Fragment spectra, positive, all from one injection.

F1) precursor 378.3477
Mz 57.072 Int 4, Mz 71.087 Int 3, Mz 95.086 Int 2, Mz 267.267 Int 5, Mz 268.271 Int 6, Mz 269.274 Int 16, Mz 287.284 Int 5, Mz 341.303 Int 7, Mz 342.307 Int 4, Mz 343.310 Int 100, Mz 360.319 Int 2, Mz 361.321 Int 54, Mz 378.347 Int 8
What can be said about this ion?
Tentative composition C21H46NO4+. What was isolated is the M+2 isotope of that ion. Eluted at 3.8 min.

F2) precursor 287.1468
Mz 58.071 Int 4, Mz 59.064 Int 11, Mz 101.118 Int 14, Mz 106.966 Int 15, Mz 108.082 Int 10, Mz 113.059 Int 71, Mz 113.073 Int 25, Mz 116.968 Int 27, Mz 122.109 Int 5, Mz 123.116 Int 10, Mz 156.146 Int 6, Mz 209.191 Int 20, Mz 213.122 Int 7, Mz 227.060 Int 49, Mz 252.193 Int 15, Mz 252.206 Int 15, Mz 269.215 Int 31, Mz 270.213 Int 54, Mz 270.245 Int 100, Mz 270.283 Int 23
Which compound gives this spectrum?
Tentative composition C14H23O6+. This ion alone may not settle the call. Eluted at 4.5 min.

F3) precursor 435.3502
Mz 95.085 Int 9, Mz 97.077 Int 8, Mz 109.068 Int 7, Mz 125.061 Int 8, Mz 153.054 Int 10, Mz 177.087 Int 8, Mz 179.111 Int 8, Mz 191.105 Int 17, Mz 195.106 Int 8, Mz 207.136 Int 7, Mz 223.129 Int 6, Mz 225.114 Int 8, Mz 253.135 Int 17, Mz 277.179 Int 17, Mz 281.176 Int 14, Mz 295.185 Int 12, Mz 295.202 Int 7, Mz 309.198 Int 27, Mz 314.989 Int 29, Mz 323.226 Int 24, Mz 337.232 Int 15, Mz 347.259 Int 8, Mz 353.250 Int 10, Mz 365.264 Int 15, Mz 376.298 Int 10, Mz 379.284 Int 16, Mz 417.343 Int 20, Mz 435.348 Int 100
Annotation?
Neutral losses: H2O to 417.343. By mass alone: 97.077 C5H9N2+. Eluted at 4.6 min.

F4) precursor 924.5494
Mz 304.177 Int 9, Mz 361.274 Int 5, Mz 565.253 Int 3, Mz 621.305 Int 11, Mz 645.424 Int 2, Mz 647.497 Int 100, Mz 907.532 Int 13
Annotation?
A weak lead: PI 40:8, C49H79O13P, [M+NH4]+. Eluted at 4.9 min.
Peak assignments: 304.177: C14H26NO6+ | 361.274: C23H37O3+ | 621.305: C29H50O12P+ | 907.532: C49H80O13P+ (loss of NH3)

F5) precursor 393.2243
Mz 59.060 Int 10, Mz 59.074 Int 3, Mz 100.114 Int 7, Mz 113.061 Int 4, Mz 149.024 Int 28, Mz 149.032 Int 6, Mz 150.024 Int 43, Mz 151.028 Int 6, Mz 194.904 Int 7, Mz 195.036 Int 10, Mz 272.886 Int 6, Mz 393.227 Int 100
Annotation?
By mass alone: 113.061 C6H9O2+, 59.060 C2H7N2+. Eluted at 5.0 min.

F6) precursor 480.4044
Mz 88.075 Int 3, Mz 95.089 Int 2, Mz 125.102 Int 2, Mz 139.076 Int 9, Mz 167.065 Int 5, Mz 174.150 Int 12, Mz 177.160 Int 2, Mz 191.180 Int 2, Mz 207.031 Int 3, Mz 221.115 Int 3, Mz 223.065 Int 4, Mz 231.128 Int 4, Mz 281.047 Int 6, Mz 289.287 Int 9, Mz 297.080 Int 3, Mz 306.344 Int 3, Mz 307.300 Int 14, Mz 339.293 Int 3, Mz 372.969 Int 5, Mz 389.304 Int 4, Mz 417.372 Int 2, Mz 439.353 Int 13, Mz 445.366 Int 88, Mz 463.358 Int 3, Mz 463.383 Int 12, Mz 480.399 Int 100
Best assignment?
By mass alone: 174.150 C9H20NO2+. Candidate ion formulas, none certain: C29H54NO4+ (score 0.48, explains 39%). Eluted at 5.2 min.

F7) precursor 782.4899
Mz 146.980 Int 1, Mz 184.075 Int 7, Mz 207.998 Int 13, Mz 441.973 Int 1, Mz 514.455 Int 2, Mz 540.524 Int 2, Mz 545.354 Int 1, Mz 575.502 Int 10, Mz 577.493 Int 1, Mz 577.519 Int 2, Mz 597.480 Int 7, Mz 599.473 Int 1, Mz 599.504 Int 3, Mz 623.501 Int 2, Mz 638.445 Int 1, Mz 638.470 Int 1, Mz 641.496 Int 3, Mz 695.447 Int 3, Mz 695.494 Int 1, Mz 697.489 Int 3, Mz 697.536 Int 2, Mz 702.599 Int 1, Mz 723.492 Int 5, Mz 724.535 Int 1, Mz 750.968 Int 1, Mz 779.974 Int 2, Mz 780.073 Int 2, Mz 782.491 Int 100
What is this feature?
Probably PS 34:2, C40H74NO10P, as [M+Na]+. This ion alone may not settle the call. Eluted at 5.3 min.
Peak assignments: 207.998: C3H8NNaO6P+ | 638.445: C39H60NO6+ (loss of CH14NaO4P) | 723.492: C39H73NaO8P+ (loss of CHNO2) | 782.491: C40H74NNaO10P+ (precursor)

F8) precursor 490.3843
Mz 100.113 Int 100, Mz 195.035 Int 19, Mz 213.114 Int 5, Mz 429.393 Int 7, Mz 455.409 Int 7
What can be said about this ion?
Tentative composition C30H52NO4+. This scan alone may not settle the call. Eluted at 5.4 min.
Peak assignments: 100.113: C6H14N+

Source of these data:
Organism: Mus musculus
Time: 36 weeks of age
Treatment: control diet
Method: QTOF positive mode
Material: sciatic nerve
Strain: BKS (C57BLKS/J)
Genotype: wild type
Data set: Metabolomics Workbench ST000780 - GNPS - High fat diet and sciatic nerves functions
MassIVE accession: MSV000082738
